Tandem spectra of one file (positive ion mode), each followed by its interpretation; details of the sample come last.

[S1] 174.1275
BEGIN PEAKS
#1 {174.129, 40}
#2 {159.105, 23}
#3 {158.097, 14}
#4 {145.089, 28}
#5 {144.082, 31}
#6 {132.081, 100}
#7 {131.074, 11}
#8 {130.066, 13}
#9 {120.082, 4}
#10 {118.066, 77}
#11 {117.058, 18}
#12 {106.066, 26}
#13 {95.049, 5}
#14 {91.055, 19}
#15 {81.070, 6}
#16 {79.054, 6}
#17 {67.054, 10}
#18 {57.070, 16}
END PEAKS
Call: Neutral losses: C3H6 to 132.081, C4H8 to 118.066, C5H8 to 106.066. By mass alone: 91.055 C7H7+, 81.070 C6H9+, 79.054 C6H7+, 67.054 C5H7+. Often a marker: 91.055 (benzyl or tropylium); isomers are possible. Elutes at 924 s.

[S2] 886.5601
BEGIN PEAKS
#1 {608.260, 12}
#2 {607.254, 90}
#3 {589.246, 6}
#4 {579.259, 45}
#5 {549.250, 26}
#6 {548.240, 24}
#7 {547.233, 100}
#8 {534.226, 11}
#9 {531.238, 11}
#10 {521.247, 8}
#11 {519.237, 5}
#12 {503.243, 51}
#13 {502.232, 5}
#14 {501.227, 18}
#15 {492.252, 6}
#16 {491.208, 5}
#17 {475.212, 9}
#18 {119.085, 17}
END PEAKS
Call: [M+H]+ of C55H72N4O6; a weak lead is Pheophytin-b, C=Cc1c(C)c2cc3nc(c4c5[nH]c(cc6nc(cc1[nH]2)C(C=O)=C6CC)c(C)c5C(=O)C4C(=O)OC)C(CCC(=O)OCC=C(C)CCCC(C)CCCC(C)CCCC(C)C)C3C or something close to it. Likely class: Tetrapyrroles and derivatives. The selected precursor is its M+1 isotope peak. Elutes at 962 s.

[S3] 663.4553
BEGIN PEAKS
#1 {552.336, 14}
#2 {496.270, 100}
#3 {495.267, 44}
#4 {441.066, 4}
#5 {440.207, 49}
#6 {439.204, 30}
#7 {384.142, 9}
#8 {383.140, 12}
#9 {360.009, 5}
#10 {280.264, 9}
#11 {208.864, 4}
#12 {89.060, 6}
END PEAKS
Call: Main product ions: 495.267 C30H40O4P+, 383.140 C22H24O4P+. Tentatively Tris(2,4-di-tert-butylphenyl)phosphate, CC(C)(C)c1ccc(OP(=O)(Oc2ccc(C(C)(C)C)cc2C(C)(C)C)Oc2ccc(C(C)(C)C)cc2C(C)(C)C)c(C(C)(C)C)c1 (C42H63O4P, [M+H]+). Elutes at 979 s.

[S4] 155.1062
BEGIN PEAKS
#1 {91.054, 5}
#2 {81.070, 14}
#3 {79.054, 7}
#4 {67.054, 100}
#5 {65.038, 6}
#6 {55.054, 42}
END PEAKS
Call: Main product ions: 91.054 C7H7+, 81.070 C6H9+, 79.054 C6H7+, 67.054 C5H7+, 65.038 C5H5+, 55.054 C4H7+. Likely formula C9H14O2 ([M+H]+, ion C9H15O2+). Elutes at 998 s.

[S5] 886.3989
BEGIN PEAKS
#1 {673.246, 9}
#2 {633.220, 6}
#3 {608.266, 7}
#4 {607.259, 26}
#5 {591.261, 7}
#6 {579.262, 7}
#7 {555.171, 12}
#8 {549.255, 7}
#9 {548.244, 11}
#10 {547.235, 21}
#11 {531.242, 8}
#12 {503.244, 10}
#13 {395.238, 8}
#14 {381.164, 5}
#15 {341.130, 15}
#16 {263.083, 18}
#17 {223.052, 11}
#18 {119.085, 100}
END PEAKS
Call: Likely formula C53H58O7P2 ([M+NH4]+, ion C53H62NO7P2+). This scan alone may not settle the call. Elutes at 1022 s.

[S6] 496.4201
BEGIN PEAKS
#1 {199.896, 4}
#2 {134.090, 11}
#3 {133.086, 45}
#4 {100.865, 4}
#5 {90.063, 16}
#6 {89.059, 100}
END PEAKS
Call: Best ion formula, uncertain: C26H58NO7+. Elutes at 1039 s.
Possible structures for C26H54O7 [M+NH4]+ (probability): 3,6,9,12,15,18-Hexaoxadotriacontan-1-ol, CCCCCCCCCCCCCCOCCOCCOCCOCCOCCOCCO 0.38 | not listed 0.62

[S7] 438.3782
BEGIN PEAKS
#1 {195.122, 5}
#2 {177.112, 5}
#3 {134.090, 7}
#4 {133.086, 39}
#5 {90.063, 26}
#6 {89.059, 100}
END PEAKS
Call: Likely formula C23H48O6 ([M+NH4]+, ion C23H52NO6+). Likely class: Organooxygen compounds. Elutes at 1046 s.
Possible structures for C23H48O6 [M+NH4]+ (probability): 2-[2-[2-[2-(2-tridecoxyethoxy)ethoxy]ethoxy]ethoxy]ethanol, CCCCCCCCCCCCCOCCOCCOCCOCCOCCO 0.10 | CCCCCCCCCCCC(C)OCCOCCOCCOCCOCCO (in silico) 0.07 | not listed 0.83

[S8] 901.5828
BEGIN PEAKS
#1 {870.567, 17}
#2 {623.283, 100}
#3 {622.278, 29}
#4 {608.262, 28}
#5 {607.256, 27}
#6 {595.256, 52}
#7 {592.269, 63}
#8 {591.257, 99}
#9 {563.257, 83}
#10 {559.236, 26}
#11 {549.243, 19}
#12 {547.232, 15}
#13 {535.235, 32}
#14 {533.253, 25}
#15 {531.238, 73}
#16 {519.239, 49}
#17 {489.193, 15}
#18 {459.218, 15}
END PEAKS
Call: Fragments: 623.283 C36H39N4O6+, 595.256 C34H35N4O6+, 592.269 C37H38NO6+, 591.257 C35H35N4O5+, 531.238 C33H31N4O3+, 519.239 C32H31N4O3+. Best ion formula, uncertain: C56H77N4O6+. Likely class: Tetrapyrroles and derivatives. Elutes at 1050 s.
Possible structures for C56H76N4O6 [M+H]+ (probability): C=CC1=C(C)C2=NC1=CC1=NC(=CC3=C(C)C4=C(O)C(OC)(C(=O)OC)C(=C5NC(=C2)C(C)C5CCC(=O)OCC=C(C)CCCC(C)CCCC(C)CCCC(C)C)C4=N3)C(CC)=C1C 0.10 | not listed 0.90

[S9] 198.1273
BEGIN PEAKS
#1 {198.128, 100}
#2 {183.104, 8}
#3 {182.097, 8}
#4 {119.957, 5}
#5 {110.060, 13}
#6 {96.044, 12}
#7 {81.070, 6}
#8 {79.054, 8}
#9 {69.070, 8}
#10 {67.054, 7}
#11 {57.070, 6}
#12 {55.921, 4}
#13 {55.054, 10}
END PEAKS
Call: Peaks explained: 182.097 C13H12N+, 79.054 C6H7+, 69.070 C5H9+, 55.054 C4H7+. Best ion formula, uncertain: C14H16N+. Elutes at 1079 s.

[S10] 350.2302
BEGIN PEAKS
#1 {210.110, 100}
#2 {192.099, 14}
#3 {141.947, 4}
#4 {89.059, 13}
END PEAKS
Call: Fragments: 210.110 C9H17NNaO3+, 192.099 C9H15NNaO2+. Likely formula C18H33NO4 ([M+Na]+, ion C18H33NNaO4+). Elutes at 1105 s.

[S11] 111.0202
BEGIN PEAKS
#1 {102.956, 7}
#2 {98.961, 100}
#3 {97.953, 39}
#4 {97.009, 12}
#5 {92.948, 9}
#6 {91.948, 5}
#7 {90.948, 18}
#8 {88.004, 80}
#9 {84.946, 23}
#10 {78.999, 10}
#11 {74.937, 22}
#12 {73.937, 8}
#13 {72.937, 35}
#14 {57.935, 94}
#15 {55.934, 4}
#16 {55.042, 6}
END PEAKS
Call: Likely inorganic or metal-containing ion. Elutes at 1110 s.

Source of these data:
Sample origin: Piper
Mass spectrometer: Orbitrap ID-X
Preparation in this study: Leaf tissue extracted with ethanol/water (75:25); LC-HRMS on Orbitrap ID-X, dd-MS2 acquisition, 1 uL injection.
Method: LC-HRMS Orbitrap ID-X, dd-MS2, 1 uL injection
Material: leaf
Extract: ethanol/water 75:25
Data set: Piper Plants LC-HRMS Screening
Repository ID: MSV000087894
